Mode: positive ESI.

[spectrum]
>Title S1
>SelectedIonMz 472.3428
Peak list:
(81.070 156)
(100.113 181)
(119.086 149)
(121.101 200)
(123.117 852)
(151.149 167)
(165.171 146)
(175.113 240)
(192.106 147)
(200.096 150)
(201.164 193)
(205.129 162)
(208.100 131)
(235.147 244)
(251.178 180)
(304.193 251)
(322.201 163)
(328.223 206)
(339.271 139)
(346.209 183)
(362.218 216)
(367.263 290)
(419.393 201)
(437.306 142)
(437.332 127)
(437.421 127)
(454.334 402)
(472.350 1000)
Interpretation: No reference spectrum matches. Formula: undetermined. Precursor loses H2O to 454.334, H2O + NH3 to 437.306. Low-mass fragments fit 151.149 C11H19+, 123.117 C9H15+, 121.101 C9H13+, 119.086 C9H11+, 100.113 C6H14N+, 81.070 C6H9+. Elutes at 549 s.

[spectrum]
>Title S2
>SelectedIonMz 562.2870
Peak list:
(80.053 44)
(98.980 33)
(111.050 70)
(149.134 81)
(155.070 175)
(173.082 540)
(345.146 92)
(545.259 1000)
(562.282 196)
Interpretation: Tentative composition C26H44NO12+. Elutes at 576 s.
Peak formulas, by exact mass: m/z 562.282 C26H44NO12+ precursor; m/z 545.259 C26H41O12+ (loss of NH3); m/z 173.082 C8H13O4+; m/z 155.070 C8H11O3+

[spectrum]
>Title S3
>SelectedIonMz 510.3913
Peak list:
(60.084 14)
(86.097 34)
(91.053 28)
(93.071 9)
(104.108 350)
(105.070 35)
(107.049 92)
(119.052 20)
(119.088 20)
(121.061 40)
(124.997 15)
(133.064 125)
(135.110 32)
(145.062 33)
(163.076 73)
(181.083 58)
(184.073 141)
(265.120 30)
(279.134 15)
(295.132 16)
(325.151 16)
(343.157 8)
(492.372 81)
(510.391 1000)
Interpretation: Tentatively the lipid LPC O-18:0 (C26H56NO6P, [M+H]+). Elutes at 549 s.
Peak formulas, by exact mass: m/z 510.391 C26H57NO6P+ precursor; m/z 279.134 C12H24O5P+; m/z 265.120 C11H22O5P+; m/z 184.073 C5H15NO4P+; m/z 163.076 C10H11O2+; m/z 133.064 C9H9O+; m/z 107.049 C7H7O+; m/z 105.070 C8H9+; m/z 104.108 C5H14NO+; m/z 86.097 C5H12N+

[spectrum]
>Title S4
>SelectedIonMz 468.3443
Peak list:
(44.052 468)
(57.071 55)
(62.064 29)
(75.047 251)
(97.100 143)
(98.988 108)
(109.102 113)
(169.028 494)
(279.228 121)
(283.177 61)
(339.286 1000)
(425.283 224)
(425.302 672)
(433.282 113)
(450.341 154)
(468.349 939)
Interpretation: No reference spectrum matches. Formula: undetermined. Low-mass fragments fit 109.102 C8H13+, 97.100 C7H13+, 57.071 C4H9+. Elutes at 555 s.

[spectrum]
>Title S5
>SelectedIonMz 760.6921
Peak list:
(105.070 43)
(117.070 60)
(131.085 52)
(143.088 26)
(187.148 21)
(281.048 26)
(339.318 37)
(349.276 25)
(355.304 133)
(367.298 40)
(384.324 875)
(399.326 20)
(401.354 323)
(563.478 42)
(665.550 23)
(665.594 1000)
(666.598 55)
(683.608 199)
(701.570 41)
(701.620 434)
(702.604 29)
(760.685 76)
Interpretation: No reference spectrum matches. Formula: undetermined. Precursor loses C3H9N to 701.620. Low-mass fragments fit 117.070 C9H9+. Elutes at 581 s.

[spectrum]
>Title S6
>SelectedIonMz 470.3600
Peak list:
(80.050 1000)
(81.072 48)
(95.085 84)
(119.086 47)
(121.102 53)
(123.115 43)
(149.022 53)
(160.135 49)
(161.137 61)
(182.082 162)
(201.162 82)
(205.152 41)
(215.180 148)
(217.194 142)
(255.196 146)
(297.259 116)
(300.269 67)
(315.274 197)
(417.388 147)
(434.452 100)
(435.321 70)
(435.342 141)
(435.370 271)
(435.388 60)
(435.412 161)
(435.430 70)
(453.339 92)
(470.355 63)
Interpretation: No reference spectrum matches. Formula: undetermined. Low-mass fragments fit 121.102 C9H13+, 95.085 C7H11+, 80.050 C5H6N+. Elutes at 567 s.

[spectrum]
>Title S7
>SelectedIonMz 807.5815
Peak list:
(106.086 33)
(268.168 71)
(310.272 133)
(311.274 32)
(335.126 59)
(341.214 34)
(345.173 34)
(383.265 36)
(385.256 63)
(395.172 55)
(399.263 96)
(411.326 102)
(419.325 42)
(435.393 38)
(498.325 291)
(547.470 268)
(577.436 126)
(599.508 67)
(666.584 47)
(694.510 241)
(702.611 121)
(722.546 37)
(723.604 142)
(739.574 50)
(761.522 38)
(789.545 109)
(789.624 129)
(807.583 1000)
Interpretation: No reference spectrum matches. Formula: undetermined. Low-mass fragments fit 106.086 C4H12NO2+. Elutes at 556 s.

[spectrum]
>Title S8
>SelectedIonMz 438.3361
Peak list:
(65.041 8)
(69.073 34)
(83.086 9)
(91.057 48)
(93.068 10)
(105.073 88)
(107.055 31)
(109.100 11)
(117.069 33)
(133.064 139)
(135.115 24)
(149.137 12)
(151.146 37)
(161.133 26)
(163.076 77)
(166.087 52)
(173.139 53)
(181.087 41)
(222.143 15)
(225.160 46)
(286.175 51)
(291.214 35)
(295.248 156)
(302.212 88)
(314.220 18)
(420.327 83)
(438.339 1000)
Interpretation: Tentative composition C29H44NO2+. This ion alone may not settle the call. Elutes at 544 s.

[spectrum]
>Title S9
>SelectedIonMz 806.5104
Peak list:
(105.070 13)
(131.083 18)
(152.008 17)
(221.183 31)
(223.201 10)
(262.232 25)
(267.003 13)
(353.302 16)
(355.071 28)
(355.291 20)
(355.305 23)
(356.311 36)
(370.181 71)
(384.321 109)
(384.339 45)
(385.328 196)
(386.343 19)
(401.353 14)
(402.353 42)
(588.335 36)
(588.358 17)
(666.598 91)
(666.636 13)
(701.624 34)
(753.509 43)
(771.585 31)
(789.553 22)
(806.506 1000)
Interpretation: [M+Na]+ of C48H69N3O6; best candidate, uncertain: Irganox 3114, CC(C)(C)c1cc(Cn2c(=O)n(Cc3cc(C(C)(C)C)c(O)c(C(C)(C)C)c3)c(=O)n(Cc3cc(C(C)(C)C)c(O)c(C(C)(C)C)c3)c2=O)cc(C(C)(C)C)c1O. This ion alone may not settle the call. Elutes at 570 s.
Peak formulas, by exact mass: m/z 806.506 C48H69N3NaO6+ precursor; m/z 588.358 C37H47N3NaO2+; m/z 588.335 C36H46NO6+; m/z 386.343 C26H44NO+; m/z 384.339 C25H42N3+; m/z 370.181 C25H24NO2+; m/z 355.291 C18H40N2NaO3+; m/z 105.070 C8H9+

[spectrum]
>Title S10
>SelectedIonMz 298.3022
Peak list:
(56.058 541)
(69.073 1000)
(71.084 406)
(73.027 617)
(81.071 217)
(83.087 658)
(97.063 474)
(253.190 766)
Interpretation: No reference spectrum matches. Formula: undetermined. Low-mass fragments fit 81.071 C6H9+, 73.027 C3H5O2+, 71.084 C5H11+. Elutes at 550 s.

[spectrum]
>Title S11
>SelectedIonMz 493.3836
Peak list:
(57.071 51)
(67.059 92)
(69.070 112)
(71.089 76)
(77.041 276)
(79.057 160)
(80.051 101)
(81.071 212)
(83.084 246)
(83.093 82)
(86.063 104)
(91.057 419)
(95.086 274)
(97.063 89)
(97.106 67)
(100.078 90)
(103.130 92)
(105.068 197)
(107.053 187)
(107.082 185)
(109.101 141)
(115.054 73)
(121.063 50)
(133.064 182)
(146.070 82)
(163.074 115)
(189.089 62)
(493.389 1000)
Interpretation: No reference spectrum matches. Formula: undetermined. Low-mass fragments fit 109.101 C8H13+, 95.086 C7H11+, 81.071 C6H9+, 80.051 C5H6N+, 69.070 C5H9+, 57.071 C4H9+. Elutes at 563 s.

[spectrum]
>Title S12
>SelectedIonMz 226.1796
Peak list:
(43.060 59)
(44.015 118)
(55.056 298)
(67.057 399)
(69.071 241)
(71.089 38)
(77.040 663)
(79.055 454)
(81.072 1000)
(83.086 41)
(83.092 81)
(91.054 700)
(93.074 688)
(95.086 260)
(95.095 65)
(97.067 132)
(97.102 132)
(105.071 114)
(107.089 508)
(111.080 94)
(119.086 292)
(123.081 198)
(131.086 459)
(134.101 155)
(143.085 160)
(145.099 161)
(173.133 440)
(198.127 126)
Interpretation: Tentative composition C13H24NO2+. This ion alone may not settle the call. Elutes at 540 s.

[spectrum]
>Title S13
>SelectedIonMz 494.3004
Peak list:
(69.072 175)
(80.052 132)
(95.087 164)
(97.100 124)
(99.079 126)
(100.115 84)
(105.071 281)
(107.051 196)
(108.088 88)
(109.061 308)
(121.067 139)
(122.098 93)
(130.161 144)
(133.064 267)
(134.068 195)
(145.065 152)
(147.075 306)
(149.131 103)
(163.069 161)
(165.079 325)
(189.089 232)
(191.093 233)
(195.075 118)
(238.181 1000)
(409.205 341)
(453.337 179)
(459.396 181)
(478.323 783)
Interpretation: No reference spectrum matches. Formula: undetermined. Low-mass fragments fit 147.075 C5H11N2O3+, 105.071 C8H9+, 97.100 C7H13+. Elutes at 543 s.

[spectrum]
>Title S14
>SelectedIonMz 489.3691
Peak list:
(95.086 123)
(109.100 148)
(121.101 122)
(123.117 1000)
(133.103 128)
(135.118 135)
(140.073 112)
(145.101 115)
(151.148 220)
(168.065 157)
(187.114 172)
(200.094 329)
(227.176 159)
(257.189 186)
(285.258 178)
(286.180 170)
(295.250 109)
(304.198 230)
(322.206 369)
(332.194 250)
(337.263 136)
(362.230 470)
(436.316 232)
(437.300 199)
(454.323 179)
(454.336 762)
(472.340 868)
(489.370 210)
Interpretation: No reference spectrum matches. Formula: undetermined. Precursor loses NH3 to 472.340. Low-mass fragments fit 145.101 C11H13+, 123.117 C9H15+, 121.101 C9H13+, 95.086 C7H11+. Elutes at 549 s.

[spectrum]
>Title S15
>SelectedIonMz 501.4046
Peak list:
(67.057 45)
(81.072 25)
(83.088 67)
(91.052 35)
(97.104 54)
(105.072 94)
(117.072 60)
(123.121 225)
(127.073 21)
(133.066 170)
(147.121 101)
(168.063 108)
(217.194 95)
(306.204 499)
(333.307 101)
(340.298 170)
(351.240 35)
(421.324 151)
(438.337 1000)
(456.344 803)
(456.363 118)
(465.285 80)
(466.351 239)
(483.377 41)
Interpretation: Tentative composition C31H53N2O3+. Class: Steroids and steroid derivatives. Elutes at 545 s.
Peak formulas, by exact mass: m/z 456.363 C30H48O3+•; m/z 456.344 C29H46NO3+ (loss of C2H7N); m/z 438.337 C29H44NO2+ (loss of C2H9NO); m/z 421.324 C28H41N2O+ (loss of C3H12O2); m/z 340.298 C24H38N+ (loss of C7H15NO3); m/z 217.194 C16H25+

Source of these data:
Source given for the study: unidentified soil organisms
MS platform: TripleTOF 5600
Sample metadata: material: soil; method: positive mode, TripleTOF 5600
Study: Nitrogen deposition soil samples
